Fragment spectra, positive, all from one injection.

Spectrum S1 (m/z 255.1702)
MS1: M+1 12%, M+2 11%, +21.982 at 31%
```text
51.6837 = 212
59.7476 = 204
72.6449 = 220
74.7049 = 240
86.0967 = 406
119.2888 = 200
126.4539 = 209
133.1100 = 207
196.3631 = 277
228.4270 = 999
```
Best ion formula, uncertain: C13H23N2O3+. A better scan would help confirm this. Some main peaks are unassigned, so the spectrum may be mixed. RT = 9.1 min Energy setting: 50.

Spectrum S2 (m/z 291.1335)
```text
66.5584 = 89
98.0606 = 111 <C5H8NO+>
98.0964 = 999 <C6H12N+>
132.5202 = 85
192.8089 = 95
228.4207 = 169
```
Best ion formula, uncertain: C15H19N2O4+. (p = 0.86) The spectrum may be mixed. RT = 9.1 min Energy setting: 50.

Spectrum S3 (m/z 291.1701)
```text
51.0847 = 109
94.7878 = 120
98.0606 = 152 <C5H8NO+>
98.0963 = 999 <C6H12N+>
117.2351 = 107
187.5244 = 137
228.4613 = 101
```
C16H23N2O3+; most likely C16H22N2O3 as [M+H]+. No structure assigned. Class: Benzene and substituted derivatives. (p = 0.95) The spectrum may be mixed. RT = 9.1 min Energy setting: 50.
Ranked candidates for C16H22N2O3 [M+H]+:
ethyl piperidinoacetylaminobenzoate, CCOC(=O)c1ccc(NC(=O)CN2CCCCC2)cc1, p=0.38
something else, p=0.62

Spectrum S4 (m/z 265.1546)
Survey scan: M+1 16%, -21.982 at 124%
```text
56.3919 = 246
60.7555 = 258
72.0809 = 621 <C4H10N+>
120.0808 = 953 <C8H10N+>
128.0477 = 223
228.4216 = 999
```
Composition C14H21N2O3+; not identified further. Class: Carboxylic acids and derivatives. (p = 0.92). RT = 9.1 min Energy setting: 50.
Ranked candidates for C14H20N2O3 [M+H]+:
Valylphenylalanine, CC(C)C(N)C(=O)NC(Cc1ccccc1)C(=O)O, p=0.09
Phenylalanylvaline, CC(C)C(NC(=O)C(N)Cc1ccccc1)C(=O)O, p=0.06
something else, p=0.85

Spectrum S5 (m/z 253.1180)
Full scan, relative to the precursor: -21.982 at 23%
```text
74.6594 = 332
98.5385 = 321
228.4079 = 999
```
Best ion formula, uncertain: C12H17N2O4+. A better scan would help confirm this. Some main peaks are unassigned, so the spectrum may be mixed. RT = 9.1 min Energy setting: 50.

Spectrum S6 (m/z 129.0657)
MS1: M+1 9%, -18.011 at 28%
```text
83.0604 = 999 <C4H7N2+ (loss of CH2O2)>
84.0807 = 754
129.0656 = 133 <C5H9N2O2+ (precursor)>
```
C5H9N2O2+; most likely C5H8N2O2 as [M+H]+. No structure assigned. A better scan would help confirm this. (p = 0.89). RT = 9.1 min Energy setting: 50.
Ranked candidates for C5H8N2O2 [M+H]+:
1,4,5,6-tetrahydropyridazine-6-carboxylic acid, O=C(O)C1CCC=NN1, p=0.13
2-Amino-4-cyanobutanoic acid, N#CCCC(N)C(=O)O, p=0.05
3-methyl-4,5-dihydro-1H-pyrazole-5-carboxylic acid, CC1=NNC(C(=O)O)C1, p=0.04
1,4,5,6-tetrahydropyrimidine-6-carboxylic acid, O=C(O)C1CCN=CN1, p=0.04
something else, p=0.74

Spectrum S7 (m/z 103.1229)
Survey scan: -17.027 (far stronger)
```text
56.0495 = 865 <C3H6N+ (loss of C2H9N)>
86.0962 = 999 <C5H12N+ (loss of NH3)>
94.9578 = 531
```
C5H15N2+; most likely C5H14N2 as [M+H]+. No structure assigned. (p = 0.90). RT = 9.1 min Energy setting: 50.
Ranked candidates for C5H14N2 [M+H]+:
Cadaverine, NCCCCCN, p=0.26
Dimethylaminopropylamine, CN(C)CCCN, p=0.06
2-methylbutane-1,1-diamine, CCC(C)C(N)N, p=0.04
something else, p=0.64

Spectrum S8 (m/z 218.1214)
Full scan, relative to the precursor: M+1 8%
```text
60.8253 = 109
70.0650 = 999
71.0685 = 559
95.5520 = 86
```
C9H17N2O4+; most likely C9H16N2O4 as [M+H]+. No structure assigned. The selected precursor is its M+1 isotope peak. (p = 0.93). RT = 9.1 min Energy setting: 50.

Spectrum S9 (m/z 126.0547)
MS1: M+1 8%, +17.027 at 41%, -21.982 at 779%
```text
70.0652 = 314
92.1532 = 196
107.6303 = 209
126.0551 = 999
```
Composition C6H8NO2+; not identified further. A better scan would help confirm this. RT = 9.2 min Energy setting: 50.

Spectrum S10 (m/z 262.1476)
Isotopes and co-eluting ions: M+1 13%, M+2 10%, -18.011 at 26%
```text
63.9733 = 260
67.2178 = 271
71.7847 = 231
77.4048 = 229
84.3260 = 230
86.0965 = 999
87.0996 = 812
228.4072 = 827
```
Composition C11H21N2O5+; not identified further. The selected precursor is its M+1 isotope peak. RT = 9.2 min Energy setting: 50.

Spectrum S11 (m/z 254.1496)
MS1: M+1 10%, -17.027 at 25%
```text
70.0654 = 649 <C4H8N+>
84.0809 = 417 <C5H10N+>
114.8613 = 443
125.0709 = 676 <C6H9N2O+>
204.1080 = 403
209.1282 = 999 <C11H17N2O2+ (loss of CH3NO)>
```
Best ion formula, uncertain: C12H20N3O3+. (p = 0.54). RT = 9.2 min Energy setting: 50.

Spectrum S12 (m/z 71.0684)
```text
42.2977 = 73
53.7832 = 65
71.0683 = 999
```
Composition C4H8N+; not identified further. The selected precursor is its M+1 isotope peak. RT = 9.3 min Energy setting: 50.

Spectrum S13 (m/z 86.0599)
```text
41.0385 = 346 <C3H5+ (loss of CH3NO)>
42.0338 = 54 <C2H4N+ (loss of C2H4O)>
43.0542 = 321 <C3H7+ (loss of HNCO)>
44.0494 = 999 <C2H6N+ (loss of C2H2O)>
57.0572 = 116
69.0334 = 59 <C4H5O+ (loss of NH3)>
69.0698 = 389
86.0599 = 123 <C4H8NO+ (precursor)>
```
C4H8NO+; most likely C4H7NO as [M+H]+. No structure assigned. (p = 0.90) The spectrum may be mixed. RT = 9.3 min Energy setting: 50.
Ranked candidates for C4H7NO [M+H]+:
pyrrolidin-3-one, O=C1CCNC1, p=0.10
2-methylazetidin-3-one, CC1NCC1=O, p=0.03
something else, p=0.87

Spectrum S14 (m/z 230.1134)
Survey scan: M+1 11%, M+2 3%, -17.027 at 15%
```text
59.9939 = 62
70.0651 = 999 <C4H8N+>
71.0681 = 314
91.8985 = 62
135.9090 = 57
139.0869 = 66 <C7H11N2O+ (loss of C2H5NO3)>
184.1091 = 129
212.1024 = 61 <C9H14N3O3+ (loss of H2O)>
230.1144 = 257 <C9H16N3O4+ (precursor)>
```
C9H16N3O4+; most likely C9H15N3O4 as [M+H]+. No structure assigned. A better scan would help confirm this. (p = 0.77). RT = 9.3 min Energy setting: 50.

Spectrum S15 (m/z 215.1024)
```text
70.0650 = 999 <C4H8N+>
```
C9H15N2O4+; most likely C9H14N2O4 as [M+H]+. No structure assigned. Class: Carboxylic acids and derivatives. (p = 0.88) The spectrum may be mixed. RT = 9.3 min Energy setting: 50.

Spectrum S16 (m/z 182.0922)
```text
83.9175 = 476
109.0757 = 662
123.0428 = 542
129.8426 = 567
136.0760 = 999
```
Composition C8H12N3O2+; not identified further. A better scan would help confirm this. The spectrum may be mixed. RT = 9.5 min Energy setting: 50.

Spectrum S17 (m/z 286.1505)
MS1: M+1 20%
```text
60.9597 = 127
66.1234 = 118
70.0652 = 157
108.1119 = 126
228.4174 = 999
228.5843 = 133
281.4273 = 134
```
Composition C11H20N5O4+; not identified further. A better scan would help confirm this. Some main peaks are unassigned, so the spectrum may be mixed. RT = 9.5 min Energy setting: 50.

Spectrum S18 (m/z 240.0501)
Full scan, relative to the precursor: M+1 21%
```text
106.0153 = 187
108.0436 = 341 <C6H6NO+>
136.0392 = 281 <C7H6NO2+>
154.0496 = 957 <C7H8NO3+ (loss of C3H2O3)>
178.0503 = 180 <C9H8NO3+ (loss of CH2O3)>
182.0449 = 387 <C8H8NO4+ (loss of C2H2O2)>
193.0615 = 183
196.0642 = 203
233.9469 = 184
240.0506 = 999 <C10H10NO6+ (precursor)>
```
C10H10NO6+; most likely C10H9NO6 as [M+H]+. No structure assigned. (p = 0.73). RT = 9.5 min Energy setting: 50.

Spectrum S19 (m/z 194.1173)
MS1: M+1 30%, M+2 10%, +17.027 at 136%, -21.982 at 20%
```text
51.3143 = 270
58.0650 = 374 <C3H8N+>
90.3987 = 233
90.6286 = 234
97.6521 = 246
107.0489 = 368 <C7H7O+ (loss of C4H9NO)>
110.8343 = 280
135.0443 = 999 <C8H7O2+ (loss of C3H9N)>
```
[M]+ of C11H16NO2; a weak lead is (4-carboxyphenyl)methyl-trimethylazanium, C[N+](C)(C)Cc1ccc(C(=O)O)cc1 or something close to it. (p = 0.52). RT = 9.7 min Energy setting: 50.
Ranked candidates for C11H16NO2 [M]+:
(4-carboxyphenyl)methyl-trimethylazanium, C[N+](C)(C)Cc1ccc(C(=O)O)cc1, p=0.35
(3-carboxyphenyl)methyl-trimethylazanium, C[N+](C)(C)Cc1cccc(C(=O)O)c1, p=0.06
something else, p=0.59

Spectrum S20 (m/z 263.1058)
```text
70.0651 = 999 <C4H8N+>
86.0964 = 47 <C5H12N+>
166.0544 = 54
```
C10H19N2O4S+; most likely C10H18N2O4S as [M+H]+. No structure assigned. (p = 0.85) The spectrum may be mixed. RT = 9.7 min Energy setting: 50.

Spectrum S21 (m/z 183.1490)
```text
70.0653 = 999 <C4H8N+>
72.0807 = 917 <C4H10N+>
98.1600 = 689
```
Composition C10H19N2O+; not identified further. (p = 0.99) The spectrum may be mixed. RT = 9.8 min Energy setting: 50.

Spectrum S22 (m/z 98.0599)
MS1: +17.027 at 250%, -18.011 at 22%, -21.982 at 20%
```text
63.3241 = 197
67.6778 = 219
70.0650 = 999 <C4H8N+ (loss of CO)>
85.7266 = 250
98.0602 = 258 <C5H8NO+ (precursor)>
```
Composition C5H8NO+; not identified further. This ion alone may not settle the call. (p = 0.98). RT = 9.8 min Energy setting: 50.

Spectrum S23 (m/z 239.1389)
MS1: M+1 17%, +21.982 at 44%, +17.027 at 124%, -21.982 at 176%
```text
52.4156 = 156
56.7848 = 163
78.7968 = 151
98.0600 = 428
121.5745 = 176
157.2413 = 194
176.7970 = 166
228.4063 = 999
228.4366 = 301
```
Composition C12H19N2O3+; not identified further. A better scan would help confirm this. Some main peaks are unassigned, so the spectrum may be mixed. RT = 9.8 min Energy setting: 50.

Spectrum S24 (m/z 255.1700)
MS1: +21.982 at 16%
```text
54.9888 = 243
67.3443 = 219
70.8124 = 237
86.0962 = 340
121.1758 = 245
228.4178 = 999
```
Best ion formula, uncertain: C13H23N2O3+. A better scan would help confirm this. Some main peaks are unassigned, so the spectrum may be mixed. RT = 9.8 min Energy setting: 50.

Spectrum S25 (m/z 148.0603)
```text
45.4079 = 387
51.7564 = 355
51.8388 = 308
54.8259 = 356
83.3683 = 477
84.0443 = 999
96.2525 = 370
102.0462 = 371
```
Composition C5H10NO4+; not identified further. A better scan would help confirm this. Some main peaks are unassigned, so the spectrum may be mixed. The spectrum may be mixed. RT = 9.8 min Energy setting: 50.

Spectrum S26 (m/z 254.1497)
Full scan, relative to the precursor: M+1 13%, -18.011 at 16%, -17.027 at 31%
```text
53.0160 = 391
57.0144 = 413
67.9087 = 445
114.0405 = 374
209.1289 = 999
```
Composition C12H20N3O3+; not identified further. A better scan would help confirm this. Some main peaks are unassigned, so the spectrum may be mixed. RT = 9.8 min Energy setting: 50.

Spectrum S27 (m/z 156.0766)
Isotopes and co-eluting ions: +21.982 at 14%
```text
42.6689 = 201
47.0685 = 172
110.0713 = 999 <C5H8N3+ (loss of CH2O2)>
123.5052 = 203
128.8360 = 167
```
C6H10N3O2+; most likely C6H9N3O2 as [M+H]+. No structure assigned. (p = 0.79). RT = 9.8 min Energy setting: 50.
Ranked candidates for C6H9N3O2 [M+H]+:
histidine, NC(Cc1c[nH]cn1)C(=O)O, p=0.26
Cc1ncc(N)n1CC(=O)O (in silico), p=0.03
something else, p=0.71

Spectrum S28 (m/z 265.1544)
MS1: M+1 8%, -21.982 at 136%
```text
52.8686 = 190
72.0807 = 327 <C4H10N+>
119.9676 = 163
120.0808 = 999 <C8H10N+>
228.4123 = 567
```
Best ion formula, uncertain: C14H21N2O3+. (p = 0.54). RT = 9.9 min Energy setting: 50.
Ranked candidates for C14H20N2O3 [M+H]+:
Phenylalanylvaline, CC(C)C(NC(=O)C(N)Cc1ccccc1)C(=O)O, p=0.09
Valylphenylalanine, CC(C)C(N)C(=O)NC(Cc1ccccc1)C(=O)O, p=0.04
something else, p=0.87

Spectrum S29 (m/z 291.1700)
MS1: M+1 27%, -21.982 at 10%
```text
54.5869 = 111
76.7534 = 110
77.0182 = 111
98.0604 = 179 <C5H8NO+>
98.0963 = 999 <C6H12N+>
139.3508 = 104
151.6464 = 101
156.3046 = 140
228.4023 = 209
228.4325 = 198
```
C16H23N2O3+; most likely C16H22N2O3 as [M+H]+. No structure assigned. (p = 0.77). RT = 9.9 min Energy setting: 50.
Ranked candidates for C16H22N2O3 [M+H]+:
ethyl piperidinoacetylaminobenzoate, CCOC(=O)c1ccc(NC(=O)CN2CCCCC2)cc1, p=0.30
something else, p=0.70

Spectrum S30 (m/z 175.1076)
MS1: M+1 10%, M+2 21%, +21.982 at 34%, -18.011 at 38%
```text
40.3579 = 344
52.4198 = 314
66.8502 = 377
71.2836 = 302
84.0806 = 713 <C5H10N+ (loss of C2H5NO3)>
112.0755 = 999 <C6H10NO+ (loss of CH5NO2)>
169.7079 = 372
```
Composition C7H15N2O3+; not identified further. (p = 0.99). RT = 9.9 min Energy setting: 50.
Ranked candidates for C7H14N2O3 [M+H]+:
N-epsilon-Formyl-L-lysine, NC(CCCCNC=O)C(=O)O, p=0.12
something else, p=0.88

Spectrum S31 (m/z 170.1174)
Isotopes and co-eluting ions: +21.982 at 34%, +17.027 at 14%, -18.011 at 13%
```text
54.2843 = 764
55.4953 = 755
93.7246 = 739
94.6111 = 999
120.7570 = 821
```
Composition C9H16NO2+; not identified further. A better scan would help confirm this. Some main peaks are unassigned, so the spectrum may be mixed. RT = 10.0 min Energy setting: 50.

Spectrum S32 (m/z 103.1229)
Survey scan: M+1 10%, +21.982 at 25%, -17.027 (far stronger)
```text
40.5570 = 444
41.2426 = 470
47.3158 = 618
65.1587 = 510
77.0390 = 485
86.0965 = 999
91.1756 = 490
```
[M+H]+ of C5H14N2, probably Cadaverine, NCCCCCN. Some main peaks are unassigned, so the spectrum may be mixed. RT = 10.0 min Energy setting: 50.

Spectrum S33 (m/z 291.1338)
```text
65.7198 = 95
78.7054 = 100
95.1253 = 113
98.0964 = 999 <C6H12N+>
160.0780 = 117
228.4270 = 156
```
C15H19N2O4+; most likely C15H18N2O4 as [M+H]+. No structure assigned. A better scan would help confirm this. (p = 0.82) The spectrum may be mixed. RT = 10.0 min Energy setting: 50.

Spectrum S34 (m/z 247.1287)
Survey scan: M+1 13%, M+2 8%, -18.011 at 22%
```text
55.0542 = 146 <C4H7+>
70.0651 = 83 <C4H8N+>
72.0807 = 999 <C4H10N+>
84.0445 = 44 <C4H6NO+>
102.0545 = 50 <C4H8NO2+>
```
[M+H]+ of C10H18N2O5; probably Val-Glu, CC(C)C(N)C(=O)NC(CCC(=O)O)C(=O)O or a near isomer. (p = 0.72). RT = 10.0 min Energy setting: 50.
Ranked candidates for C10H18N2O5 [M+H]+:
Val-Glu, CC(C)C(N)C(=O)NC(CCC(=O)O)C(=O)O, p=0.28
gamma-glutamylvaline, CC(C)C(NC(=O)CCC(N)C(=O)O)C(=O)O, p=0.08
something else, p=0.64

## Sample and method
Organism or sample type: Escherichia coli
Instrument: Thermo Orbitrap Exploris 240
Material: culture supernatant
Dose: 4x MIC
Time: 4 h
Strain: clinical isolate
Title: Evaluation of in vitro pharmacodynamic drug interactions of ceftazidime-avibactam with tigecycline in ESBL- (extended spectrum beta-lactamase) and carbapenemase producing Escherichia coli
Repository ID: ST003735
